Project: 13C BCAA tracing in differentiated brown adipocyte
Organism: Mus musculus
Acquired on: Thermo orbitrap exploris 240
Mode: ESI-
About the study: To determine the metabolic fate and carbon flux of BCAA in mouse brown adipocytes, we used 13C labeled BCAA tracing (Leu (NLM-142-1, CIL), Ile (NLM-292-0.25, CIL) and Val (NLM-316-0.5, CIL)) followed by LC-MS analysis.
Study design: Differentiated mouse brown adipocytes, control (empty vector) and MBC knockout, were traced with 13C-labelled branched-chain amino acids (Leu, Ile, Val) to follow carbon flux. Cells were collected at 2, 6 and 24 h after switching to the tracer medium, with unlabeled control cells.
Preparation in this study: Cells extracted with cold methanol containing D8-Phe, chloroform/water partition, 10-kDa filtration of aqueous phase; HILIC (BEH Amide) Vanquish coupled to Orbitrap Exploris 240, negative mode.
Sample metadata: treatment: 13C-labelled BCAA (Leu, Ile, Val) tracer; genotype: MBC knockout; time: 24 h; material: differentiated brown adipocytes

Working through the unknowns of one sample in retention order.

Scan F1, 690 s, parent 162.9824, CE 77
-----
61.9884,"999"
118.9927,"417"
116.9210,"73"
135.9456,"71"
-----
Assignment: Ion formula probably C3F5O2-. The call may need more than this one scan. Some main peaks are unassigned, so the spectrum may be mixed. The spectrum may be mixed.

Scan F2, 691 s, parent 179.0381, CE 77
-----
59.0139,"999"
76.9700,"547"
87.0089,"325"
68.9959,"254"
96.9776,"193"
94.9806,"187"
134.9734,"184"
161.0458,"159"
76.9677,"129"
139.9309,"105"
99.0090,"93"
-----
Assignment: Tentative formulas, best first: C6H11O4S- 0.91. Top candidate: [M-H]- of C6H12O4S. If C6H11O4S-: assigned ions: 99.0090 C4H3O3-, 94.9806 CH3O3S-, 87.0089 C3H3O3-, 76.9700 CHO2S-, 59.0139 C2H3O2-.

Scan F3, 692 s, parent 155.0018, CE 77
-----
59.0139,"999" (C2H3O2- loss of CH4O3S)
76.9701,"246" (CHO2S- loss of C2H6O3)
-----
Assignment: Ion formula probably C3H7O5S-. The call may need more than this one scan. Estimated probability 0.84.
Chance of each structure for C3H8O5S [M-H]-: LLQ, O=S(=O)(O)CC(O)CO: 0.45; 2,2-dihydroxypropane-1-sulfonic acid, CC(O)(O)CS(=O)(=O)O: 0.03; not listed: 0.52
